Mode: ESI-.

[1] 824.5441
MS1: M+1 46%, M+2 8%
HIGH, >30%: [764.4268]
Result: Tentative composition C45H79NO10P-. Much of the strong signal is not assigned to this ion. Retention time: 82.3 min. Collision energy 35.

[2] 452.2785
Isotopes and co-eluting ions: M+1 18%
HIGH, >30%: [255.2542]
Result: Composition C21H43NO7P-; not identified further. This scan alone may not settle the call. Retention time: 81.8 min. Collision energy 35.

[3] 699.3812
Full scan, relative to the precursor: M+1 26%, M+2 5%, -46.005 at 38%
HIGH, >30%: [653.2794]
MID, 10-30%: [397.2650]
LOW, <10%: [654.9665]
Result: Tentative composition C32H59O16-. Another ion of the same compound would help confirm this. Much of the strong signal is not assigned to this ion. Retention time: 81.2 min. Collision energy 35.

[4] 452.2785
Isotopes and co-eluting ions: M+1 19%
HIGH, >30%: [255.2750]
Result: Tentative composition C21H43NO7P-. This scan alone may not settle the call. Retention time: 81.8 min. Collision energy 35.

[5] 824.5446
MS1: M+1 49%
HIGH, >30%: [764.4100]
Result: Tentative composition C45H79NO10P-. This scan alone may not settle the call. Much of the strong signal is not assigned to this ion. Retention time: 81.7 min. Collision energy 35.

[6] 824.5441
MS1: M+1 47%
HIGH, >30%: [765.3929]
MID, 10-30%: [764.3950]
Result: Tentative composition C45H79NO10P-. Much of the strong signal is not assigned to this ion. Retention time: 81.5 min. Collision energy 35.

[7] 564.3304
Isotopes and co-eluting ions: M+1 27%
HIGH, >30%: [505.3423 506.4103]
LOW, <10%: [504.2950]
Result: Tentative composition C27H51NO9P-. This scan alone may not settle the call. Much of the strong signal is not assigned to this ion. Retention time: 81.8 min. Collision energy 35.

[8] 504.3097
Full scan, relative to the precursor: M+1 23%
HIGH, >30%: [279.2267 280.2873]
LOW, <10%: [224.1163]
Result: Tentative composition C25H47NO7P-. Another ion of the same compound would help confirm this. Retention time: 81.9 min. Collision energy 35.

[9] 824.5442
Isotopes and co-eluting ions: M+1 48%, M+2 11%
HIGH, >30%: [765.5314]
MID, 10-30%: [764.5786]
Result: Tentatively the lipid PE 38:5 (C43H76NO8P, [M+CH3COO]-). This scan alone may not settle the call. Estimated probability 0.67. Retention time: 81.5 min. Collision energy 35.
Peaks: 765.5314 C43H76NO8P-•

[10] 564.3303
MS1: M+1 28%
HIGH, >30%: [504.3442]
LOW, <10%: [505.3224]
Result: Tentative composition C27H51NO9P-. This scan alone may not settle the call. Estimated probability 0.73. Retention time: 82.2 min. Collision energy 35.

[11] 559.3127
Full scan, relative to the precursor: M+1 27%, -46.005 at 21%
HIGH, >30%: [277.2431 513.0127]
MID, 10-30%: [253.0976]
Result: Tentative composition C28H47O11-. This scan alone may not settle the call. Much of the strong signal is not assigned to this ion. Retention time: 81.4 min. Collision energy 35.

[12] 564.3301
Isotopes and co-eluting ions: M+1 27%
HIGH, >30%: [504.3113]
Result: Composition C27H51NO9P-; not identified further. Class: Glycerophospholipids. This scan alone may not settle the call. Estimated probability 0.92. Retention time: 82.2 min. Collision energy 35.
Peaks: 504.3113 C25H47NO7P- (C2H4O2 lost)

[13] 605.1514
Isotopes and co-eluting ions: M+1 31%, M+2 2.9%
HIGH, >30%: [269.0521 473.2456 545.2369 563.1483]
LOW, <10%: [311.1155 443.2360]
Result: Tentative composition C28H29O15-. Much of the strong signal is not assigned to this ion. Retention time: 82.0 min. Collision energy 35.

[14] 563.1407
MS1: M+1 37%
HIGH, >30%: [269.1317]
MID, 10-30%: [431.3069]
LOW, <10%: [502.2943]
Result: Tentative composition C26H27O14-. This scan alone may not settle the call. Retention time: 81.7 min. Collision energy 35.

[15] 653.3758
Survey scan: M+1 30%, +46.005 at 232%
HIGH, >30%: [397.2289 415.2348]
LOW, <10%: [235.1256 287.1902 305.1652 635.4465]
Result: Tentative composition C31H57O14-. This scan alone may not settle the call. Retention time: 81.2 min. Collision energy 35.

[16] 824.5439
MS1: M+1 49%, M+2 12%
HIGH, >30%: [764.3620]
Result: Tentative composition C45H79NO10P-. Much of the strong signal is not assigned to this ion. Retention time: 81.7 min. Collision energy 35.

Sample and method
Listed for the study as a whole: Petroselinum crispum, blank sample
Acquired on: LTQ-FT (Thermo Fisher Scientific)
Run details: tissue: shoot; cultivar: Paramount; treatment: greenhouse grown, 34S labeled
Study: LC-MS analysis of parsley
Repository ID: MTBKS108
